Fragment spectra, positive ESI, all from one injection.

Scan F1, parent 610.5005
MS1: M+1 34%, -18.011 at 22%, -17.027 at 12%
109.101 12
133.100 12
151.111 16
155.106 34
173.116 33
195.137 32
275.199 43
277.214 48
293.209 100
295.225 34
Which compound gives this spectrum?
Ion C36H68NO6+, likely [M+NH4]+ of C36H64O6; structure open. This scan alone may not settle the call. Estimated probability 0.91. Observed at 533 s. Energy setting: 27.
Peak assignments: 109.101 C8H13+; 133.100 C10H13+; 151.111 C10H15O+; 155.106 C9H15O2+; 173.116 C9H17O3+; 195.137 C12H19O2+; 275.199 C18H27O2+; 277.214 C18H29O2+; 293.209 C18H29O3+; 295.225 C18H31O3+

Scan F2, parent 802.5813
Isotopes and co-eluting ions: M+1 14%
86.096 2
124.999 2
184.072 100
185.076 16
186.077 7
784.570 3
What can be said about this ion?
Probably PC 36:3;O, C44H82NO9P, as [M+H]+. What was isolated is the M+2 isotope of that ion. Estimated probability 0.71. Observed at 536 s. Energy setting: 27.

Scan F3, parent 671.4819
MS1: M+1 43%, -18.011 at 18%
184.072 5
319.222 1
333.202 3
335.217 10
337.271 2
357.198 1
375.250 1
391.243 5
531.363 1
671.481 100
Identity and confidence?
Tentative formulas, best first: C34H68N2NaO9+ (score 0.13, explains 86%). Observed at 537 s. Energy setting: 27.

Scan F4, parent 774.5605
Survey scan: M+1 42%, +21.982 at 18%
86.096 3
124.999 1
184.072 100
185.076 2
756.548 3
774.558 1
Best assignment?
Ion C42H81NO9P+, likely [M+H]+ of C42H80NO9P; structure open. Likely class: Glycerophospholipids. Estimated probability 0.85. Observed at 535 s. Energy setting: 27.
Peak assignments: 184.072 C5H15NO4P+; 774.558 precursor

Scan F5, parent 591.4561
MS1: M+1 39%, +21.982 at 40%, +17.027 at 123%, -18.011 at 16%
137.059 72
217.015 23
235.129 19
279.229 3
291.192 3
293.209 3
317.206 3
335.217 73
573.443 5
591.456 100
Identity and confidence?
Ion C34H64NaO6+, likely [M+Na]+ of C34H64O6; structure open. Likely class: Fatty Acyls. This ion alone may not settle the call. Estimated probability 0.83. Observed at 532 s. Energy setting: 27.
Peak assignments: 137.059 C8H9O2+; 235.129 C12H20NaO3+; 335.217 C18H32NaO4+; 573.443 C34H62NaO5+ (H2O lost); 591.456 precursor

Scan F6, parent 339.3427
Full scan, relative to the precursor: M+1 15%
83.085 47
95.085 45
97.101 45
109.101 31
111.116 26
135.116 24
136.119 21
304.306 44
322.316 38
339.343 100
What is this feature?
A weak lead: FA 22:1 amide, C22H43NO, [M+H]+. What was isolated is the M+1 isotope of that ion. Estimated probability 0.86. Observed at 538 s. Energy setting: 27.

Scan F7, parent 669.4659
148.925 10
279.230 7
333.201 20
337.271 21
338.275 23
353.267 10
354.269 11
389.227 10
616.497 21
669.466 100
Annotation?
Tentative composition C39H66NaO7+. The spectrum may be mixed. Observed at 532 s. Energy setting: 27.
Peak assignments: 333.201 C18H30NaO4+; 389.227 C21H34NaO5+; 669.466 precursor

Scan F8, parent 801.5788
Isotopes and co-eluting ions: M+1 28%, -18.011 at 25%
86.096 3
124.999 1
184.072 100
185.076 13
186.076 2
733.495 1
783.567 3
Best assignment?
Probably PC 36:3;O, C44H82NO9P, as [M+H]+. What was isolated is the M+1 isotope of that ion. Estimated probability 0.79. Observed at 535 s. Energy setting: 27.

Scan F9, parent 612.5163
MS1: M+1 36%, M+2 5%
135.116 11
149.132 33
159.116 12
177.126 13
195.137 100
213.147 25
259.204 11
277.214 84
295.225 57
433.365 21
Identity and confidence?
Ion C36H70NO6+, likely [M+NH4]+ of C36H66O6; structure open. Estimated probability 0.73. Observed at 537 s. Energy setting: 27.
Peak assignments: 135.116 C10H15+; 149.132 C11H17+; 159.116 C12H15+; 177.126 C12H17O+; 195.137 C12H19O2+; 213.147 C12H21O3+; 259.204 C18H27O+; 277.214 C18H29O2+; 295.225 C18H31O3+

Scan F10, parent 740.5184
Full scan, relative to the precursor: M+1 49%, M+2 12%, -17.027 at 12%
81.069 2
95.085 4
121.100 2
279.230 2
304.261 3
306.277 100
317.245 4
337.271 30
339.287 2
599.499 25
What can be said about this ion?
[M+H]+ of C41H74NO8P; a weak lead is LNAPE 18:2/N-18:2, CCCCCC=CCC=CCCCCCCCC(=O)NCCOP(=O)(O)OCC(O)COC(=O)CCCCCCCC=CCC=CCCCCC or something close to it. Likely class: Glycerophospholipids. Estimated probability 0.62. Observed at 539 s. Energy setting: 27.
Peak assignments: 306.277 C20H36NO+; 317.245 C21H33O2+; 337.271 C21H37O3+; 599.499 C39H67O4+
Chance of each structure for C41H74NO8P [M+H]+: LNAPE 18:2/N-18:2, CCCCCC=CCC=CCCCCCCCC(=O)NCCOP(=O)(O)OCC(O)COC(=O)CCCCCCCC=CCC=CCCCCC (62%); none of these (38%)

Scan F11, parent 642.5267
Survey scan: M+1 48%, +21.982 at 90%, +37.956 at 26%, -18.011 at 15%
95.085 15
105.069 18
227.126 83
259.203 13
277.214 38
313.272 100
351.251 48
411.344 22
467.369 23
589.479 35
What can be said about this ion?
Ion C37H72NO7+, likely [M+NH4]+ of C37H68O7; structure open. Estimated probability 0.71. Observed at 534 s. Energy setting: 27.
Peak assignments: 95.085 C7H11+; 105.069 C8H9+; 227.126 C12H19O4+; 259.203 C18H27O+; 277.214 C18H29O2+; 313.272 C19H37O3+; 351.251 C21H35O4+; 411.344 C25H47O4+; 467.369 C28H51O5+; 589.479 C37H65O5+ (2 H2O + NH3 lost)

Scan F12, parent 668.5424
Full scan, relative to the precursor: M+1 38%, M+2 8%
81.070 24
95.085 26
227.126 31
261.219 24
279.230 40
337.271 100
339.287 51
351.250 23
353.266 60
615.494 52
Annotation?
Tentative composition C39H74NO7+. Observed at 535 s. Energy setting: 27.
Peak assignments: 81.070 C6H9+; 95.085 C7H11+; 227.126 C12H19O4+; 261.219 C18H29O+; 279.230 C18H31O2+; 337.271 C21H37O3+; 339.287 C21H39O3+; 351.250 C21H35O4+; 353.266 C21H37O4+; 615.494 C39H67O5+ (2 H2O + NH3 lost)

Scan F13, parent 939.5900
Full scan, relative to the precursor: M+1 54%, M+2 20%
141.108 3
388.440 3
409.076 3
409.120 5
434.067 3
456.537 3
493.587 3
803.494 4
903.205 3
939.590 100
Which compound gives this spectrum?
Tentative composition C56H84NaO10+. This scan alone may not settle the call. Observed at 532 s. Energy setting: 27.

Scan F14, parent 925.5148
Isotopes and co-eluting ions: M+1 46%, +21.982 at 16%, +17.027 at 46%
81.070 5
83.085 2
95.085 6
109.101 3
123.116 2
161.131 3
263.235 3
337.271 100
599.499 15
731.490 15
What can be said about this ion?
[M+H]+ of C45H82O15P2; probably DLCL 36:4, CCCCCC=CC=CCCCCCCCCC(=O)OCC(O)COP(=O)(O)OCC(O)COP(=O)(O)OCC(O)COC(=O)CCCCCCCCC=CC=CCCCCC or a near isomer. Likely class: Glycerophospholipids. Estimated probability 0.72. Observed at 535 s. Energy setting: 27.
Peak assignments: 81.070 C6H9+; 95.085 C7H11+; 337.271 C21H37O3+; 599.499 C39H67O4+
Chance of each structure for C45H82O15P2 [M+H]+: DLCL 36:4, CCCCCC=CC=CCCCCCCCCC(=O)OCC(O)COP(=O)(O)OCC(O)COP(=O)(O)OCC(O)COC(=O)CCCCCCCCC=CC=CCCCCC (38%); none of these (62%)

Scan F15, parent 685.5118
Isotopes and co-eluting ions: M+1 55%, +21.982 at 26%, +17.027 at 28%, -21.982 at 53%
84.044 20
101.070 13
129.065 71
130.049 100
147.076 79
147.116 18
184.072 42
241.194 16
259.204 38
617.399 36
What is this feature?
Small ions: 130.049 C5H8NO3+, 101.070 C4H9N2O+, 84.044 C4H6NO+. Often a marker: 84.044 (glutamate or glutamine fragment); isomers are possible. Observed at 540 s. Energy setting: 27.

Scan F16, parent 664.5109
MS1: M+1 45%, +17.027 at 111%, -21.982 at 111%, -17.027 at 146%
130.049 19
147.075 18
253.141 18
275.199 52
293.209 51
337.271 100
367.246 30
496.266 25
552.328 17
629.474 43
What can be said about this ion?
Tentative composition C39H70NO7+. Observed at 534 s. Energy setting: 27.
Peak assignments: 253.141 C14H21O4+; 275.199 C18H27O2+; 293.209 C18H29O3+; 337.271 C21H37O3+; 367.246 C21H35O5+; 629.474 C39H65O6+ (H2O + NH3 lost)

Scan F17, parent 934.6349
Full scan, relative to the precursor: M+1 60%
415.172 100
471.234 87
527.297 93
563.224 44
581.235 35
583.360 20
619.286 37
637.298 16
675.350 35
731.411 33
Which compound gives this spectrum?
Tentatively CC(C)(C)c1cc(CCC(=O)OCC(CO)(COC(=O)CCc2cc(C(C)(C)C)c(O)c(C(C)(C)C)c2)COC(=O)CCc2cc(C(C)(C)C)c(O)c(C(C)(C)C)c2)cc(C(C)(C)C)c1O (C56H84O10, [M+NH4]+). Estimated probability 0.69. Observed at 538 s. Energy setting: 27.
Peak assignments: 415.172 C23H27O7+; 471.234 C27H35O7+; 527.297 C31H43O7+; 581.235 C32H37O10+; 583.360 C35H51O7+; 637.298 C36H45O10+
Chance of each structure for C56H84O10 [M+NH4]+: CC(C)(C)c1cc(CCC(=O)OCC(CO)(COC(=O)CCc2cc(C(C)(C)C)c(O)c(C(C)(C)C)c2)COC(=O)CCc2cc(C(C)(C)C)c(O)c(C(C)(C)C)c2)cc(C(C)(C)C)c1O (69%); none of these (31%)

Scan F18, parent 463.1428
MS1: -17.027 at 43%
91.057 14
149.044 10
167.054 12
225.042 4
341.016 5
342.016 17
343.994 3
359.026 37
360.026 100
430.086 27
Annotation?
Reads as siloxane background ion. This scan alone may not settle the call. Estimated probability 0.93. Observed at 538 s. Energy setting: 27.

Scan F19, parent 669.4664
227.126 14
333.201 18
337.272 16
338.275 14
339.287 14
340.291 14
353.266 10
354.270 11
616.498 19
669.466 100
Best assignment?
Tentative composition C39H66NaO7+. This ion alone may not settle the call. Estimated probability 0.79. The spectrum may be mixed. Observed at 539 s. Energy setting: 27.
Peak assignments: 227.126 C12H19O4+; 333.201 C18H30NaO4+; 669.466 precursor

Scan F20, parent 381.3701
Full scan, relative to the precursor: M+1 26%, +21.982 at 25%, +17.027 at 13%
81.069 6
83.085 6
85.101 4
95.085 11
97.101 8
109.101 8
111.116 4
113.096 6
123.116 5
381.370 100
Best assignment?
Ion C25H49O2+, likely [M+H]+ of C25H48O2; structure open. Estimated probability 0.86. Observed at 540 s. Energy setting: 27.
Peak assignments: 81.069 C6H9+; 83.085 C6H11+; 85.101 C6H13+; 95.085 C7H11+; 97.101 C7H13+; 109.101 C8H13+; 111.116 C8H15+; 113.096 C7H13O+; 123.116 C9H15+; 381.370 precursor

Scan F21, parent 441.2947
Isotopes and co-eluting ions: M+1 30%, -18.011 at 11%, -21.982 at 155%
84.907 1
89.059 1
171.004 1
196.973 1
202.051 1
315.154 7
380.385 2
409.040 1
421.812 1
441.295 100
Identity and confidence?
Tentative composition C26H42NaO4+. Likely class: Benzene and substituted derivatives. This scan alone may not settle the call. Estimated probability 0.84. Observed at 533 s. Energy setting: 27.
Peak assignments: 315.154 C17H24NaO4+; 441.295 precursor
Chance of each structure for C26H42O4 [M+Na]+: Diisononyl phthalate, CC(C)CCCCCCOC(=O)c1ccccc1C(=O)OCCCCCCC(C)C (24%); Bis(3,5,5-trimethylhexyl) phthalate, CC(CCOC(=O)c1ccccc1C(=O)OCCC(C)CC(C)(C)C)CC(C)(C)C (5%); bis(2-ethylheptyl) benzene-1,2-dicarboxylate, CCCCCC(CC)COC(=O)c1ccccc1C(=O)OCC(CC)CCCCC (4%); none of these (67%)

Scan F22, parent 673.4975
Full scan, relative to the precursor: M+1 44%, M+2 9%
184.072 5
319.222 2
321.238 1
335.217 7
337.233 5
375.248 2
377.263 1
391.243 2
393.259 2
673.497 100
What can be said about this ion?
Tentative formulas, best first: C39H70NaO7+ (score 0.18, explains 100%). Observed at 537 s. Energy setting: 27.

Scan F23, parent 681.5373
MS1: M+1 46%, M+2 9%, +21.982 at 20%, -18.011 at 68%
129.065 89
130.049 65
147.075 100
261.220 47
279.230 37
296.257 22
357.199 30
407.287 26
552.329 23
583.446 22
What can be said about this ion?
Tentative composition C39H73N2O7+. Estimated probability 0.65. Observed at 536 s. Energy setting: 27.
Peak assignments: 129.065 C5H9N2O2+; 130.049 C5H8NO3+; 147.075 C5H11N2O3+; 261.220 C18H29O+; 279.230 C18H31O2+; 296.257 C18H34NO2+; 357.199 C17H29N2O6+; 407.287 C23H39N2O4+; 583.446 C36H59N2O4+ (C3H14O3 lost)

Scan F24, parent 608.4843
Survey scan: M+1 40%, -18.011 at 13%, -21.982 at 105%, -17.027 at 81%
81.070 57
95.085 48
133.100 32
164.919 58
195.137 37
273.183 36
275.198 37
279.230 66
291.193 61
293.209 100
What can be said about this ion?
Tentative composition C34H67NNaO6+. This ion alone may not settle the call. Estimated probability 0.79. Observed at 532 s. Energy setting: 27.
Peak assignments: 81.070 C6H9+; 95.085 C7H11+; 133.100 C10H13+; 195.137 C12H19O2+

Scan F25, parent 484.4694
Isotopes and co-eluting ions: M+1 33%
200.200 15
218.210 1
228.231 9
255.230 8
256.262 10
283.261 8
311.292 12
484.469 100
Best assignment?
Tentative formulas, best first: C30H62NO3+ (score 0.64, explains 100%). If right, neutral C30H61NO3, [M+H]+. Assuming C30H62NO3+: fragment formulas: 311.292 C20H39O2+, 283.261 C18H35O2+, 256.262 C16H34NO+, 255.230 C16H31O2+, 228.231 C14H30NO+, 218.210 C12H28NO2+, 200.200 C12H26NO+. Observed at 534 s. Energy setting: 27.

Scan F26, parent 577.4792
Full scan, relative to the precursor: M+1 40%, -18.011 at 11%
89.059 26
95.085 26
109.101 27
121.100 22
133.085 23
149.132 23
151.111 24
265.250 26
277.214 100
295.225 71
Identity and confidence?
Tentative composition C36H65O5+. Estimated probability 0.63. Observed at 533 s. Energy setting: 27.
Peak assignments: 95.085 C7H11+; 109.101 C8H13+; 121.100 C9H13+; 149.132 C11H17+; 151.111 C10H15O+; 265.250 C18H33O+; 277.214 C18H29O2+; 295.225 C18H31O3+

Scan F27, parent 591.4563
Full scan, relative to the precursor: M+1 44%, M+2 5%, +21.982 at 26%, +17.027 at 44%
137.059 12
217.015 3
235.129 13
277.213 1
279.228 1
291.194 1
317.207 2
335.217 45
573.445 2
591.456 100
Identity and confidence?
Ion C34H64NaO6+, likely [M+Na]+ of C34H64O6; structure open. Likely class: Fatty Acyls. This ion alone may not settle the call. Estimated probability 0.84. Observed at 539 s. Energy setting: 27.
Peak assignments: 137.059 C8H9O2+; 235.129 C12H20NaO3+; 335.217 C18H32NaO4+; 573.445 C34H62NaO5+ (H2O lost); 591.456 precursor

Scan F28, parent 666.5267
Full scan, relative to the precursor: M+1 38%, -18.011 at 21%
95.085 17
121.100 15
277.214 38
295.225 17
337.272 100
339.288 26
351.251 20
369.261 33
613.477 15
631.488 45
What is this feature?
Tentative composition C39H72NO7+. Observed at 537 s. Energy setting: 27.
Peak assignments: 95.085 C7H11+; 121.100 C9H13+; 277.214 C18H29O2+; 295.225 C18H31O3+; 337.272 C21H37O3+; 339.288 C21H39O3+; 351.251 C21H35O4+; 369.261 C21H37O5+; 613.477 C39H65O5+ (2 H2O + NH3 lost); 631.488 C39H67O6+ (H2O + NH3 lost)

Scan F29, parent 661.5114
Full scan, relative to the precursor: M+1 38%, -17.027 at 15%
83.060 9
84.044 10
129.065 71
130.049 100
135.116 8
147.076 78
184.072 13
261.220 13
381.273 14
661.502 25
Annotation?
Ion C39H69N2O6+, likely [M+H]+ of C39H68N2O6; structure open. Estimated probability 0.87. Observed at 540 s. Energy setting: 27.
Peak assignments: 83.060 C4H7N2+; 84.044 C4H6NO+; 129.065 C5H9N2O2+; 130.049 C5H8NO3+; 135.116 C10H15+; 147.076 C5H11N2O3+; 261.220 C18H29O+; 381.273 C21H37N2O4+
Chance of each structure for C39H68N2O6 [M+H]+: CCCCCC=CCC=CCCCCCCCC(=O)OC(C=CCCCCCC)CCCCCCC(=O)NC(CCC(N)=O)C(=O)O (in silico) (9%); CCCCCC=CCC=CC(CCCCCCC(=O)NC(CCC(N)=O)C(=O)O)OC(=O)CCCCCCCC=CCCCCCC (in silico) (6%); none of these (85%)

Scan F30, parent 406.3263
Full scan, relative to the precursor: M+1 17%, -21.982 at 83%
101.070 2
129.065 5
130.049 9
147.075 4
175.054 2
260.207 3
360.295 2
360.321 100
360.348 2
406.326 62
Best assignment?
Tentative composition C23H45NNaO3+. This scan alone may not settle the call. Estimated probability 0.89. Observed at 532 s. Energy setting: 27.
Peak assignments: 130.049 C5H8NO3+; 360.321 C22H43NNaO+ (CH2O2 lost); 406.326 precursor
Chance of each structure for C23H45NO3 [M+Na]+: Serinolamide A, CCCCCCCCCCCCCC=CCCC(=O)N(C)C(CO)COC (21%); none of these (79%)

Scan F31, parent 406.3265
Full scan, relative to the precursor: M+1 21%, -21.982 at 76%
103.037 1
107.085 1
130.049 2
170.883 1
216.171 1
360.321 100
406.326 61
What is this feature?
The ion is C23H45NNaO3+. This scan alone may not settle the call. Estimated probability 0.90. Observed at 540 s. Energy setting: 27.
Peak assignments: 360.321 C22H43NNaO+ (CH2O2 lost); 406.326 precursor
Chance of each structure for C23H45NO3 [M+Na]+: Serinolamide A, CCCCCCCCCCCCCC=CCCC(=O)N(C)C(CO)COC (21%); none of these (79%)

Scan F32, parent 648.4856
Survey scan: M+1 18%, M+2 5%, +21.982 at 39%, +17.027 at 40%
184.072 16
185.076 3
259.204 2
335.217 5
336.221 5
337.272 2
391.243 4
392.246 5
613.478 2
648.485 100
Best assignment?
Unassigned. Observed at 539 s. Energy setting: 27.

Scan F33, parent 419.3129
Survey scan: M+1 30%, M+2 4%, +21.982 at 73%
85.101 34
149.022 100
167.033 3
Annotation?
[M+H]+ of C26H42O4; a weak lead is Diisononyl phthalate, CC(C)CCCCCCOC(=O)c1ccccc1C(=O)OCCCCCCC(C)C or something close to it. Likely class: Benzene and substituted derivatives. Estimated probability 0.52. Observed at 535 s. Energy setting: 27.
Peak assignments: 85.101 C6H13+; 149.022 C8H5O3+
Chance of each structure for C26H42O4 [M+H]+: Diisononyl phthalate, CC(C)CCCCCCOC(=O)c1ccccc1C(=O)OCCCCCCC(C)C (52%); Bis(3,5,5-trimethylhexyl) phthalate, CC(CCOC(=O)c1ccccc1C(=O)OCCC(C)CC(C)(C)C)CC(C)(C)C (6%); Dinonyl phthalate, CCCCCCCCCOC(=O)c1ccccc1C(=O)OCCCCCCCCC (5%); none of these (37%)

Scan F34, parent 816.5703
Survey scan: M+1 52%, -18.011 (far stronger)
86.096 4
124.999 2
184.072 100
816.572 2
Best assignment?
Probably PC 36:3;O2, C44H82NO10P, as [M+H]+. Estimated probability 0.88. Observed at 533 s. Energy setting: 27.
Peak assignments: 184.072 C5H15NO4P+; 816.572 precursor

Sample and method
Organism or sample type: Helicoverpa armigera
Mass spectrometer: Thermo Fusion Tribrid Orbitrap
Sample metadata: material: whole larvae; medium: artificial diet; time: early response (0.5-6 h); method: positive mode; treatment: artificial diet (control); chromatography: Reversed phase; ACQUITY UPLC HSS T3 (100 x 2.1mm,1.8um)
Project: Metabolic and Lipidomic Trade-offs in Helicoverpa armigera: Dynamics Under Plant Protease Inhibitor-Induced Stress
